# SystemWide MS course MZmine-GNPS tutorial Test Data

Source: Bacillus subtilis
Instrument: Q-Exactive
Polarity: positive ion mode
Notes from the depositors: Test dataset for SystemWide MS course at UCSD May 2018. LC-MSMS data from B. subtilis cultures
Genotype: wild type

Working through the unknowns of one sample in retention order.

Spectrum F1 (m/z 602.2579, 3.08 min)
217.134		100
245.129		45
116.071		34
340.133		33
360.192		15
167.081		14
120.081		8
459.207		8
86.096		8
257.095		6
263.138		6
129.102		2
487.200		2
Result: By mass alone: 167.081 C8H11N2O2+, 120.081 C8H10N+, 116.071 C5H10NO2+, 86.096 C5H12N+.

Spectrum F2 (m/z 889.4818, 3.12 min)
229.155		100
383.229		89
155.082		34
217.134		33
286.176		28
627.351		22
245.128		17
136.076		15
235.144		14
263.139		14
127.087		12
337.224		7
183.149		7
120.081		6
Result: Tentatively CCC(C)C(NC(=O)C1CCCN1C(=O)CNC(=O)C1CCCN1C(=O)C(Cc1ccccc1)NC(=O)C1CCCN1C(=O)C(Cc1ccc(O)cc1)NC(=O)C(N)C(C)C)C(=O)O or a related isomer (C46H64N8O10, [M+H]+). Likely class: Carboxylic acids and derivatives.
Candidates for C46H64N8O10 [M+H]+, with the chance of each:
CCC(C)C(NC(=O)C1CCCN1C(=O)CNC(=O)C1CCCN1C(=O)C(Cc1ccccc1)NC(=O)C1CCCN1C(=O)C(Cc1ccc(O)cc1)NC(=O)C(N)C(C)C)C(=O)O (0.37)
CCC(C)C(NC(=O)C1CCCN1C(=O)CNC(=O)C1CCCN1C(=O)C(Cc1ccccc1)NC(=O)C1CCCN1C(=O)C(NC(=O)C(N)Cc1ccc(O)cc1)C(C)C)C(=O)O (in silico) (0.03)
none of these (0.60)
Peaks:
627.351: C32H47N6O7+
337.224: C17H29N4O3+
286.176: C13H24N3O4+
263.139: C14H19N2O3+
245.128: C14H17N2O2+
235.144: C13H19N2O2+
229.155: C11H21N2O3+
217.134: C13H17N2O+
183.149: C10H19N2O+
155.082: C7H11N2O2+
136.076: C8H10NO+
127.087: C6H11N2O+
120.081: C8H10N+

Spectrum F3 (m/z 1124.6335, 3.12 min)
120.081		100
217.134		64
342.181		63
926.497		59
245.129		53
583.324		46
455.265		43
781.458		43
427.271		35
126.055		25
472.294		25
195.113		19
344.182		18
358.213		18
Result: By mass alone: 126.055 C6H8NO2+, 120.081 C8H10N+. Possible markers: 120.081 (phenylalanine immonium).

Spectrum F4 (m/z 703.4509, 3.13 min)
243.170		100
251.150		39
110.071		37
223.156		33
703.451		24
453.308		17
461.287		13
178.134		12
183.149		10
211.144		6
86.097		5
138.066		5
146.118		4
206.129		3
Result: By mass alone: 110.071 C5H8N3+, 86.097 C5H12N+. Possible markers: 110.071 (histidine immonium).

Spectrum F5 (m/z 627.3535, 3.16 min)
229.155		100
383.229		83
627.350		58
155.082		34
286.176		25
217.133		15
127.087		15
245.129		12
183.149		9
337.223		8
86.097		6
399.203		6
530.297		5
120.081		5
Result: Tentative formulas, best first: C37H47N4O5+ (91% of fragment height). By mass alone: 155.082 C7H11N2O2+, 127.087 C6H11N2O+, 86.097 C5H12N+.

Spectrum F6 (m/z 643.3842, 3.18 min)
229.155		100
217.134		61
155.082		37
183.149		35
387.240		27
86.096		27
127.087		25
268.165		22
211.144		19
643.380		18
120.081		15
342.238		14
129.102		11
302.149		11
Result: Tentatively CCC(C)C(NC(=O)C1CCCN1C(=O)C(Cc1ccccc1)NC(=O)C1CCCN1C(=O)CN)C(=O)NC(CC(C)C)C(=O)O or a related isomer (C33H50N6O7, [M+H]+). Likely class: Polypeptides.
Peaks:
643.380: C33H51N6O7+ (precursor)
387.240: C21H31N4O3+
342.238: C17H32N3O4+
302.149: C16H20N3O3+
268.165: C13H22N3O3+
229.155: C11H21N2O3+
217.134: C13H17N2O+
211.144: C11H19N2O2+
183.149: C10H19N2O+
155.082: C7H11N2O2+
129.102: C6H13N2O+
127.087: C6H11N2O+
120.081: C8H10N+
86.096: C5H12N+

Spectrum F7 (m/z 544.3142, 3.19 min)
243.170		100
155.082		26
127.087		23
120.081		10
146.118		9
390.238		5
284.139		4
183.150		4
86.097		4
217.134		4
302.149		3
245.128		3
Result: Tentative formulas, best first: C31H43N3NaO4+ (100% of fragment height). By mass alone: 155.082 C7H11N2O2+, 146.118 C7H16NO2+, 127.087 C6H11N2O+, 120.081 C8H10N+.

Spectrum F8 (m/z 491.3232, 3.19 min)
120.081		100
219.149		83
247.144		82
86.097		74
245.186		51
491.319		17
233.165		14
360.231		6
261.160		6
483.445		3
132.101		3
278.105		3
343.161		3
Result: Tentative formulas, best first: C26H43N4O5+ (88% of fragment height). By mass alone: 120.081 C8H10N+, 86.097 C5H12N+. Possible markers: 120.081 (phenylalanine immonium), 86.097 (leucine or isoleucine immonium).

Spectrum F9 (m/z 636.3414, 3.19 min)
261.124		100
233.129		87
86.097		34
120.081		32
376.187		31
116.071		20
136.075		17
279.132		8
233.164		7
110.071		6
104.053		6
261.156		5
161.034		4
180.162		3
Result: By mass alone: 136.075 C8H10NO+, 120.081 C8H10N+, 116.071 C5H10NO2+, 110.071 C5H8N3+, 86.097 C5H12N+. Possible markers: 136.075 (tyrosine immonium), 120.081 (phenylalanine immonium), 86.097 (leucine or isoleucine immonium).

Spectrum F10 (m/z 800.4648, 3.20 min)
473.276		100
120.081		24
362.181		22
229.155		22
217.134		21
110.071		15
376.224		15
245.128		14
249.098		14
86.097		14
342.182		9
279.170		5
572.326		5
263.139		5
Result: By mass alone: 120.081 C8H10N+, 110.071 C5H8N3+, 86.097 C5H12N+. Possible markers: 120.081 (phenylalanine immonium), 110.071 (histidine immonium).

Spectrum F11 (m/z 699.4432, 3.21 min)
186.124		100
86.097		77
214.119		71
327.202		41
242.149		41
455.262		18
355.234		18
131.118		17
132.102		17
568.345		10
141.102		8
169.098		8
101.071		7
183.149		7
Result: Best ion formula, uncertain: C37H59N6O7+.
Peaks:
455.262: C20H35N6O6+
355.234: C17H31N4O4+
327.202: C15H27N4O4+
242.149: C11H20N3O3+
214.119: C9H16N3O3+
186.124: C8H16N3O2+
183.149: C10H19N2O+
169.098: C8H13N2O2+
141.102: C7H13N2O+
132.102: C6H14NO2+
131.118: C6H15N2O+
101.071: C4H9N2O+
86.097: C5H12N+

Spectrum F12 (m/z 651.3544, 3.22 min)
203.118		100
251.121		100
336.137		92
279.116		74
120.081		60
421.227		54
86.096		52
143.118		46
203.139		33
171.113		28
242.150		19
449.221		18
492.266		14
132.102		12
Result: By mass alone: 171.113 C8H15N2O2+, 143.118 C7H15N2O+, 132.102 C6H14NO2+, 120.081 C8H10N+, 86.096 C5H12N+. Possible markers: 120.081 (phenylalanine immonium), 86.096 (leucine or isoleucine immonium).

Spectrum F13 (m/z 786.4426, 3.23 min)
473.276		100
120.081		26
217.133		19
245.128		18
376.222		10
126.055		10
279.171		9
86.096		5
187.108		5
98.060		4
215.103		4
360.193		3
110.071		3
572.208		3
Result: By mass alone: 126.055 C6H8NO2+, 120.081 C8H10N+, 86.096 C5H12N+. Possible markers: 120.081 (phenylalanine immonium).

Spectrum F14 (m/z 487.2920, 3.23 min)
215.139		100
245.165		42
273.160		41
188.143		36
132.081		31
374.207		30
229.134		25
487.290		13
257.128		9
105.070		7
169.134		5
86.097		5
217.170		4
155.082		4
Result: C26H39N4O5+; most likely C26H38N4O5 as [M+H]+. No structure assigned.
Peaks:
487.290: C26H39N4O5+ (precursor)
374.207: C20H28N3O4+
273.160: C16H21N2O2+
257.128: C15H17N2O2+
245.165: C15H21N2O+
229.134: C14H17N2O+
215.139: C10H19N2O3+
188.143: C13H18N+
169.134: C9H17N2O+
132.081: C9H10N+
105.070: C8H9+
86.097: C5H12N+

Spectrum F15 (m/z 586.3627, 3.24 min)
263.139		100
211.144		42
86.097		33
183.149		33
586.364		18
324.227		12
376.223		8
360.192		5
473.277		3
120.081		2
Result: Tentatively CC(C)CC(N)C(=O)N1CCCC1C(=O)NC(CC(C)C)C(=O)N1CCCC1C(=O)NC(Cc1ccccc1)C(=O)O or a related isomer (C31H47N5O6, [M+H]+).
Candidates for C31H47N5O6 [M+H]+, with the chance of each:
CC(C)CC(N)C(=O)N1CCCC1C(=O)NC(CC(C)C)C(=O)N1CCCC1C(=O)NC(Cc1ccccc1)C(=O)O (0.34)
none of these (0.66)
Peaks:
586.364: C31H48N5O6+ (precursor)
376.223: C20H30N3O4+
360.192: C19H26N3O4+
263.139: C14H19N2O3+
211.144: C11H19N2O2+
183.149: C10H19N2O+
86.097: C5H12N+

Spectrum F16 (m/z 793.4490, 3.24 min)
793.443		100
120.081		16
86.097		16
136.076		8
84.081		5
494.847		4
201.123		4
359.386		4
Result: By mass alone: 136.076 C8H10NO+, 120.081 C8H10N+, 86.097 C5H12N+, 84.081 C5H10N+. Possible markers: 136.076 (tyrosine immonium), 120.081 (phenylalanine immonium), 86.097 (leucine or isoleucine immonium).

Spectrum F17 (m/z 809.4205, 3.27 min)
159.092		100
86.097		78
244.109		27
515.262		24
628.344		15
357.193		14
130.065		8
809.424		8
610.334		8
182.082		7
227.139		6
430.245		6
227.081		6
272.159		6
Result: By mass alone: 159.092 C10H11N2+, 130.065 C9H8N+, 86.097 C5H12N+. Possible markers: 159.092 (tryptophan immonium), 86.097 (leucine or isoleucine immonium).

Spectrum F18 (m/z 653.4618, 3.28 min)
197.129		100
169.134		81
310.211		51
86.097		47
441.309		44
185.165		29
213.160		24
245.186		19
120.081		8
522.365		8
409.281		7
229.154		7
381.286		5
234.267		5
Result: By mass alone: 169.134 C9H17N2O+, 120.081 C8H10N+, 86.097 C5H12N+. Possible markers: 86.097 (leucine or isoleucine immonium).

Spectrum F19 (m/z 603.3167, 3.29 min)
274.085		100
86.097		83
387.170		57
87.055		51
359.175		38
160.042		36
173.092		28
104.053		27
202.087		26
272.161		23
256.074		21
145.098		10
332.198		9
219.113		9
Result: Tentative formulas, best first: C26H47N6O8S+ (95% of fragment height). By mass alone: 173.092 C7H13N2O3+, 145.098 C6H13N2O2+, 87.055 C3H7N2O+, 86.097 C5H12N+. Possible markers: 86.097 (leucine or isoleucine immonium).

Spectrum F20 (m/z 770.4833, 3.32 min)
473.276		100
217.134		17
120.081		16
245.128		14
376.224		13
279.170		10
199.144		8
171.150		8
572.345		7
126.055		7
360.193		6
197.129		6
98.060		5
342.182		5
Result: C40H64N7O8+; most likely C40H63N7O8 as [M+H]+. No structure assigned.
Candidates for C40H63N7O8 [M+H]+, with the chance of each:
CC(C)CC(NC(=O)C(Cc1ccccc1)NC(=O)C1CCCN1C(=O)C1CCCN1C(=O)C(NC(=O)C(NC(=O)C(N)C(C)C)C(C)C)C(C)C)C(=O)O (in silico) (0.14)
none of these (0.86)
Peaks:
572.345: C30H46N5O6+
473.276: C25H37N4O5+
360.193: C20H22N7+
342.182: C19H24N3O3+
279.170: C15H23N2O3+
245.128: C14H17N2O2+
217.134: C13H17N2O+
199.144: C10H19N2O2+
197.129: C10H17N2O2+
171.150: C9H19N2O+
126.055: C6H8NO2+
120.081: C8H10N+
98.060: C5H8NO+

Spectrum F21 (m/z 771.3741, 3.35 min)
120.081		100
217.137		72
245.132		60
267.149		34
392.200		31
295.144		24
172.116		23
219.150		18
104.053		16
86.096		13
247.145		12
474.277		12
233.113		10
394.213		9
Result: By mass alone: 120.081 C8H10N+, 86.096 C5H12N+. Possible markers: 120.081 (phenylalanine immonium).

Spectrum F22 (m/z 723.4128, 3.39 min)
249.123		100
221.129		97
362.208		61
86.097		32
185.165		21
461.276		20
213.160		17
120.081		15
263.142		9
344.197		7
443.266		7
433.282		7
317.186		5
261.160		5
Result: Possibly a dimer of the ion at 362.208. By mass alone: 120.081 C8H10N+, 86.097 C5H12N+. Possible markers: 86.097 (leucine or isoleucine immonium).

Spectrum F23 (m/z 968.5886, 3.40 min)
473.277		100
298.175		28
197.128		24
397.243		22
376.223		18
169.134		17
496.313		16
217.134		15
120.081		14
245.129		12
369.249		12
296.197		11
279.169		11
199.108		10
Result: By mass alone: 169.134 C9H17N2O+, 120.081 C8H10N+.

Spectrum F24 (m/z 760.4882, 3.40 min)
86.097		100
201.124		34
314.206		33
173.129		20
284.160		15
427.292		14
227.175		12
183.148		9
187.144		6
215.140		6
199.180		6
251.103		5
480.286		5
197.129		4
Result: By mass alone: 173.129 C8H17N2O2+, 86.097 C5H12N+. Possible markers: 86.097 (leucine or isoleucine immonium).

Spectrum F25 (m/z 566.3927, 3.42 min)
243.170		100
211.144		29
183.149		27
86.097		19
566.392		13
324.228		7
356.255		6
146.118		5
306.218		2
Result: Tentative formulas, best first: C32H53N3NaO4+ (100% of fragment height). By mass alone: 146.118 C7H16NO2+, 86.097 C5H12N+. Possible markers: 86.097 (leucine or isoleucine immonium).

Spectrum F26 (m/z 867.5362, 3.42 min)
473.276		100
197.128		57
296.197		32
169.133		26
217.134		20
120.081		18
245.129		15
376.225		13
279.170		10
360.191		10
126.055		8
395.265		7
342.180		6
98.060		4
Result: Best ion formula, uncertain: C45H71N8O9+.
Peaks:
376.225: C21H26N7+
296.197: C15H26N3O3+
279.170: C15H23N2O3+
245.129: C14H17N2O2+
217.134: C13H17N2O+
197.128: C10H17N2O2+
169.133: C9H17N2O+
126.055: C6H8NO2+
120.081: C8H10N+

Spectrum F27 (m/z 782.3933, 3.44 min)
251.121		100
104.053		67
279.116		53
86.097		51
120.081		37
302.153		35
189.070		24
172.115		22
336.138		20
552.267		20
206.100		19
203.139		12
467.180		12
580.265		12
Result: By mass alone: 120.081 C8H10N+, 86.097 C5H12N+. Possible markers: 120.081 (phenylalanine immonium), 86.097 (leucine or isoleucine immonium).

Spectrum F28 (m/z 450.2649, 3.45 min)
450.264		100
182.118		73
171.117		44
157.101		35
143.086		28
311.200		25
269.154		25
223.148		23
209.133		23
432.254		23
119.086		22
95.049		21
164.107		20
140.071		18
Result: Tentative formulas, best first: C28H36NO4+ (95% of fragment height). If C28H36NO4+: fragments: 432.254 C28H34NO3+, 269.154 C18H21O2+, 223.148 C17H19+, 209.133 C16H17+, 182.118 C10H16NO2+, 171.117 C13H15+, 164.107 C10H14NO+, 157.101 C12H13+, 143.086 C11H11+, 140.071 C7H10NO2+, 119.086 C9H11+, 95.049 C6H7O+. Mass differences fit H2O to 432.254.

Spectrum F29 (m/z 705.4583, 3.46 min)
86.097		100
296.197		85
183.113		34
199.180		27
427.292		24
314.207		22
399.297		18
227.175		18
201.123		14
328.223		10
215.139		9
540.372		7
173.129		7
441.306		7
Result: By mass alone: 173.129 C8H17N2O2+, 86.097 C5H12N+. Possible markers: 86.097 (leucine or isoleucine immonium).
